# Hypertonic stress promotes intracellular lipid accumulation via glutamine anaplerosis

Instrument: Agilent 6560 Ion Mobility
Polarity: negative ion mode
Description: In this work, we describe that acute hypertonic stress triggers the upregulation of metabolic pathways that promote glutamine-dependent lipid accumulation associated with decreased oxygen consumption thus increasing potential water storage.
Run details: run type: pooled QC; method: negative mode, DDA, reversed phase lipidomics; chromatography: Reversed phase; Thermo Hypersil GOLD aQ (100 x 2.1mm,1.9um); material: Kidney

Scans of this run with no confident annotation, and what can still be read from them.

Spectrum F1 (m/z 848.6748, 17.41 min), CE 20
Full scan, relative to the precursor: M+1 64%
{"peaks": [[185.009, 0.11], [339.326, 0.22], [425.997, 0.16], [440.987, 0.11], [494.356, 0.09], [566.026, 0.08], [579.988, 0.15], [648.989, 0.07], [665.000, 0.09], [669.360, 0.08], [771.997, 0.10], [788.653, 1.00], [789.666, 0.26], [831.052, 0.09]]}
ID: A weak lead: PE O-40:0, C45H92NO7P, [M+CH3COO]-. Estimated probability 0.58.
Assigned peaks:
  788.653: C45H91NO7P-
  339.326: C22H43O2-
  185.009: C7H5O6-

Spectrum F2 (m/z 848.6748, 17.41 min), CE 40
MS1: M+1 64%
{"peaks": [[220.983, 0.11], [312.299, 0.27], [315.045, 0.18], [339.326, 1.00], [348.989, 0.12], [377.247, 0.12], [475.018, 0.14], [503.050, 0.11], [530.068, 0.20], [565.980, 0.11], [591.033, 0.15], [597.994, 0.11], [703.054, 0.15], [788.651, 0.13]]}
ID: Best ion formula, uncertain: C47H95NO9P-.

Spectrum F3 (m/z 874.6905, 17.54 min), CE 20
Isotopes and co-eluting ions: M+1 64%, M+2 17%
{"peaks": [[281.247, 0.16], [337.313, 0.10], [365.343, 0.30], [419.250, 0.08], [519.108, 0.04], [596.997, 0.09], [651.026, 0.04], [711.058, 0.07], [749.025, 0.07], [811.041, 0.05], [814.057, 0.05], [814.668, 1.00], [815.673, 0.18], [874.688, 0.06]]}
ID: A weak lead: PE O-42:1, C47H94NO7P, [M+CH3COO]-. Estimated probability 0.58.
Assigned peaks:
  874.688: precursor
  814.668: C47H93NO7P-
  281.247: C18H33O2-

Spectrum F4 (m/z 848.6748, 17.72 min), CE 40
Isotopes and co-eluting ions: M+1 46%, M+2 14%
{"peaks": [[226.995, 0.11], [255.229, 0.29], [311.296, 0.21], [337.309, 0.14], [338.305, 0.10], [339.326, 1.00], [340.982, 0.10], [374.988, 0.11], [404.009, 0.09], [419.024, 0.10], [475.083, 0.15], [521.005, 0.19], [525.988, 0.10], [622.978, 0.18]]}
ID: Probably PC O-38:0, C46H94NO7P, as [M+HCOO]-.

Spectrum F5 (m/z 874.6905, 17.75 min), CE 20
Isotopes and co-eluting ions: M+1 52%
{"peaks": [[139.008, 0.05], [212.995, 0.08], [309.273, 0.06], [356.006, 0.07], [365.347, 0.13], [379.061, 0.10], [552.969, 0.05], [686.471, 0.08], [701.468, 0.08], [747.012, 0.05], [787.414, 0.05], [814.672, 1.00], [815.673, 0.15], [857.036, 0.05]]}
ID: Ion formula C49H97NO9P-; adduct and structure open.

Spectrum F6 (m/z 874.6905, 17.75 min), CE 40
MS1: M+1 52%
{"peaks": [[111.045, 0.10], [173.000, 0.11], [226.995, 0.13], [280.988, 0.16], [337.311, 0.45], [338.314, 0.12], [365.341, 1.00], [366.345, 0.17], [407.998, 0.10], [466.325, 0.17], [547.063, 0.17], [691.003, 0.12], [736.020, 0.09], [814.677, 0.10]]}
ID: Best ion formula, uncertain: C49H97NO9P-. Estimated probability 0.81.
Assigned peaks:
  365.341: C24H45O2-
  337.311: C22H41O2-
  226.995: C5H8O8P-
  173.000: C6H6O4P-
  111.045: C6H7O2-

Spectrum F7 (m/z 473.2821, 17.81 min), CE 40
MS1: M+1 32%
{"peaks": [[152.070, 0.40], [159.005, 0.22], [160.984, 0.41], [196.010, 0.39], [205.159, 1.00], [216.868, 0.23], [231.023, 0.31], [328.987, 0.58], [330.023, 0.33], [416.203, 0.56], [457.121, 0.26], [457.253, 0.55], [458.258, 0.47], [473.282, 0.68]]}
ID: Best ion formula, uncertain: C28H42O4P-. Some main peaks are unassigned, so the spectrum may be mixed.

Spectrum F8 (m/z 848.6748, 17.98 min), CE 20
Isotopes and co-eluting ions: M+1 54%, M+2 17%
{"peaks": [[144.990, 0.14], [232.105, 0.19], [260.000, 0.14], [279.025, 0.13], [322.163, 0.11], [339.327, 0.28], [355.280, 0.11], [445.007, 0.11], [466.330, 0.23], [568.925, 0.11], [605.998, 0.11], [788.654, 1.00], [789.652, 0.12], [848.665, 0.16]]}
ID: A weak lead: PE O-40:0, C45H92NO7P, [M+CH3COO]-. Estimated probability 0.64.
Assigned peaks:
  848.665: precursor
  788.654: C45H91NO7P-
  339.327: C22H43O2-
  144.990: CH6O6P-

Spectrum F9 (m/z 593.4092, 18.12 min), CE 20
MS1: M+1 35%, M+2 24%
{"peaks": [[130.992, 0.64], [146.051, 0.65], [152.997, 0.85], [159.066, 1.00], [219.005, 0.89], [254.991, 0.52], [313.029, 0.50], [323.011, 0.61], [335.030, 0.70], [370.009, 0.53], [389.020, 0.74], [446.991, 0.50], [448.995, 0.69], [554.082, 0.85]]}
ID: No confident match or formula.

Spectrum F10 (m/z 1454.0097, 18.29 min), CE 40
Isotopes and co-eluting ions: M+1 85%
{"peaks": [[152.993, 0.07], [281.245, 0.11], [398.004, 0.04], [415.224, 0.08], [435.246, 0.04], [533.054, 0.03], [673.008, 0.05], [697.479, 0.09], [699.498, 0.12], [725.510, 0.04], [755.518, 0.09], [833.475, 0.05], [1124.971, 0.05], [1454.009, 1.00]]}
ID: Best ion formula, uncertain: C81H147O17P2-. This spectrum alone may not be enough to confirm it.

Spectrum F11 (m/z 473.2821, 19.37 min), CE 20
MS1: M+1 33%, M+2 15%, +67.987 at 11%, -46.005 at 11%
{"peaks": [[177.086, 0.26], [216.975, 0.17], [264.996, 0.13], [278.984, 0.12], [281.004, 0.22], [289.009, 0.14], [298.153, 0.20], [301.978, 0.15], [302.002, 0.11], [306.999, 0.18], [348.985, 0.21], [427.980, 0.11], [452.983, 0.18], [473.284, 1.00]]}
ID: Best ion formula, uncertain: C28H42O4P-. This spectrum alone may not be enough to confirm it. Some main peaks are unassigned, so the spectrum may be mixed.

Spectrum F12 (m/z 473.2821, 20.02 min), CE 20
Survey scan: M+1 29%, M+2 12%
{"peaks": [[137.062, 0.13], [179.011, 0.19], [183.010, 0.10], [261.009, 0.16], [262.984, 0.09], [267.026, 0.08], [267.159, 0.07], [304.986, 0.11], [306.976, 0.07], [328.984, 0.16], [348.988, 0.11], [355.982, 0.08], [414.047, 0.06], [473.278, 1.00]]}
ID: Best ion formula, uncertain: C28H42O4P-. This spectrum alone may not be enough to confirm it.

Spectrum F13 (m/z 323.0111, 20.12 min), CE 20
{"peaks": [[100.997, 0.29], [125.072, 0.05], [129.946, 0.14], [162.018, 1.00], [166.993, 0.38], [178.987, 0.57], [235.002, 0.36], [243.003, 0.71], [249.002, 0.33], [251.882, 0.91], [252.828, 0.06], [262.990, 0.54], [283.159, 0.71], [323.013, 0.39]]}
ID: Neutral losses: C2H4O2 to 262.990.

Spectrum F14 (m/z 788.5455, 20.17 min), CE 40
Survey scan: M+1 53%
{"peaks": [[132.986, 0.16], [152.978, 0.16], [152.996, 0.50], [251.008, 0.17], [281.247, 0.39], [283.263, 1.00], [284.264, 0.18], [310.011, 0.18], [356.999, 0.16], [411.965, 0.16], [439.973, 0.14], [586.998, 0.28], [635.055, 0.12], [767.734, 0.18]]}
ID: Best ion formula, uncertain: C42H79NO10P-.

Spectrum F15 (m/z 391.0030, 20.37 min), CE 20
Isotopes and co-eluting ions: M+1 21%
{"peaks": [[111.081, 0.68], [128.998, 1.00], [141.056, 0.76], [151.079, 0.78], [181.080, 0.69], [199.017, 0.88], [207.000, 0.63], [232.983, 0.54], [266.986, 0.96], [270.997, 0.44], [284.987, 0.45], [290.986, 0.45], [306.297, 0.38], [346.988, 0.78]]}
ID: No annotation.

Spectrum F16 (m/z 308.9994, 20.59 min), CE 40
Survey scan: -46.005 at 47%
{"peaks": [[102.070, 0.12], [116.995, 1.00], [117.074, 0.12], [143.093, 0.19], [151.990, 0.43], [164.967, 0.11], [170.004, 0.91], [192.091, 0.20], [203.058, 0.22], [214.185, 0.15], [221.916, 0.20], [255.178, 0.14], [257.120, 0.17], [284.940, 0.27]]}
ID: No confident match or formula.

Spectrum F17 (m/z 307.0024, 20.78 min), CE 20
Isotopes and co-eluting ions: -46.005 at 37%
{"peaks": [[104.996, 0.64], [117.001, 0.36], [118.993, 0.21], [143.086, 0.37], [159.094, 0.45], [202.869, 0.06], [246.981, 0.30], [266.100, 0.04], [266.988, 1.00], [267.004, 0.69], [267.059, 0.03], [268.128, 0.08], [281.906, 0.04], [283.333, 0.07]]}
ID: Neutral losses: C2H4O2 to 246.981.

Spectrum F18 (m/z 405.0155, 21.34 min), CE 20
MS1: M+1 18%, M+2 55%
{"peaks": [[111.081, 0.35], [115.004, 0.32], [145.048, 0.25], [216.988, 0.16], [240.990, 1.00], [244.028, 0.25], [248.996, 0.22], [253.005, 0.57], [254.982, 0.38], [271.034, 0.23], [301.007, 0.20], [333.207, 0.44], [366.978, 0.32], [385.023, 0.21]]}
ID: Unknown.

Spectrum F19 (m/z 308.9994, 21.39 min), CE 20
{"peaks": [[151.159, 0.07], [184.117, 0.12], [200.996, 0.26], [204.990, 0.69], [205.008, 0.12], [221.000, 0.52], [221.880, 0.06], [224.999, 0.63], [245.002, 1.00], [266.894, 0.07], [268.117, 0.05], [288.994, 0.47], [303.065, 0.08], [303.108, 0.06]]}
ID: Likely formula C12H4F6O3 ([M-H]-, ion C12H3F6O3-). Estimated probability 0.79.
Assigned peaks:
  245.002: C11H2F5O-
  200.996: C9HF4O-

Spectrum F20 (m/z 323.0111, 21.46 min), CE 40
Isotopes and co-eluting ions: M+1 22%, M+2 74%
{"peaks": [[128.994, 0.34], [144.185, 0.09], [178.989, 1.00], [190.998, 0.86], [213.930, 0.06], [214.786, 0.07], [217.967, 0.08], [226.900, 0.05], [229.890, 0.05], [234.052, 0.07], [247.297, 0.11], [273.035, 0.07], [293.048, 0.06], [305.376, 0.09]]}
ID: Candidate ion formulas, none certain: C10H12ClN2O6S- 0.37.

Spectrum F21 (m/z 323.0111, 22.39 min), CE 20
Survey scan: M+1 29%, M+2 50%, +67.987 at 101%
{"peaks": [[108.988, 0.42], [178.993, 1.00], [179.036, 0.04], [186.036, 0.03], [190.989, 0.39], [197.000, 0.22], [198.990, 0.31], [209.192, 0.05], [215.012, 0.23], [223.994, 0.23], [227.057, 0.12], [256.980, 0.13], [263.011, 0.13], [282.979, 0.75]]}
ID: Unknown.

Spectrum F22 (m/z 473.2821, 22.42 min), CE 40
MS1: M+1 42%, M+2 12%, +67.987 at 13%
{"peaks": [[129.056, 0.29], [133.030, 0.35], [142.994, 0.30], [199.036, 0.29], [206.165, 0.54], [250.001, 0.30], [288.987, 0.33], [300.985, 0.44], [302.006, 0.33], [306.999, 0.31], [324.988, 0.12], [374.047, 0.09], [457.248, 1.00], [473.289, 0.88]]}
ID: Unknown.

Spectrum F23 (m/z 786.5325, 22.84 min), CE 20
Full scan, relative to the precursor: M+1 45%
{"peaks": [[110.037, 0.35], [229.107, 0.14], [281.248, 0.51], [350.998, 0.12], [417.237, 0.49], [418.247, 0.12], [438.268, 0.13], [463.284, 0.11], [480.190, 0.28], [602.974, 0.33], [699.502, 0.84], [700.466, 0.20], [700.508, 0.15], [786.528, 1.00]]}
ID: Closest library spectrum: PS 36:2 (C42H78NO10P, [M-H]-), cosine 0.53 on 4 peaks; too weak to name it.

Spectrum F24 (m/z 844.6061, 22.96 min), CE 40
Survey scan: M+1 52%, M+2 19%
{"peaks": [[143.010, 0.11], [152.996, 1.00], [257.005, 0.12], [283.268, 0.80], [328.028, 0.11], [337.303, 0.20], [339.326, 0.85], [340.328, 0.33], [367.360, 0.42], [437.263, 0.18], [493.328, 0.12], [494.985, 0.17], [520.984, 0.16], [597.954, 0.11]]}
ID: Likely formula C46H88NO10P ([M-H]-, ion C46H87NO10P-).

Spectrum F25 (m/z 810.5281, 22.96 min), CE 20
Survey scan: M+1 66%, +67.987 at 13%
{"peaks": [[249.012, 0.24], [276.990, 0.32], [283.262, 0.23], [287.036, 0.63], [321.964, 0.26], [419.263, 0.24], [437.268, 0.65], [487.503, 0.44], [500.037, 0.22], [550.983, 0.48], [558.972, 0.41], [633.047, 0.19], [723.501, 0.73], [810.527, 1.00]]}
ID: Best ion formula, uncertain: C44H77NO10P-.

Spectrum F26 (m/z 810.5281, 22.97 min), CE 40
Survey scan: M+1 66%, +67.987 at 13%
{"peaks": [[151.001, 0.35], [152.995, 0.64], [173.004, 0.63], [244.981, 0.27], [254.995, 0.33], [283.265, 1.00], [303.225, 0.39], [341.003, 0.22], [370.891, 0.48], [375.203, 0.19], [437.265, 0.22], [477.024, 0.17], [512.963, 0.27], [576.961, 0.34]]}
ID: Best ion formula, uncertain: C44H77NO10P-.

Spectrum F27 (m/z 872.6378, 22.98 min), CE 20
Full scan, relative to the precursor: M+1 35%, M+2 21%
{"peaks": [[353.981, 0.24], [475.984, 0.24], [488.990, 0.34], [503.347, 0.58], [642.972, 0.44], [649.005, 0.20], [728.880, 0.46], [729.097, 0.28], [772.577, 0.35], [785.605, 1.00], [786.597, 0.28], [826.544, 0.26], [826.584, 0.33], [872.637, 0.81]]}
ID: Ion formula C48H91NO10P-; adduct and structure open.

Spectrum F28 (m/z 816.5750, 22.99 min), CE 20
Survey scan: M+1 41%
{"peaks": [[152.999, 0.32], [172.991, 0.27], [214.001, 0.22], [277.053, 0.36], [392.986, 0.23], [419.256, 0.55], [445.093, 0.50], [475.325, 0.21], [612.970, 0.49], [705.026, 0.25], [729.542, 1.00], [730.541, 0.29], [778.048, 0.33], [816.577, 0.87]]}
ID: Ion formula C44H83NO10P-; adduct and structure open.

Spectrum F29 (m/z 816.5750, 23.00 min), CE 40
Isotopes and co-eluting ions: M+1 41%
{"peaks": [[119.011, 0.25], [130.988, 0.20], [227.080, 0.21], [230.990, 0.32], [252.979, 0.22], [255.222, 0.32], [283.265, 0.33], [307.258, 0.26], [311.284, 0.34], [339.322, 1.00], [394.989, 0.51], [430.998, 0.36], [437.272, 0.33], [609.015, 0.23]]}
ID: Ion formula C44H83NO10P-; adduct and structure open. This scan alone may not settle the call.
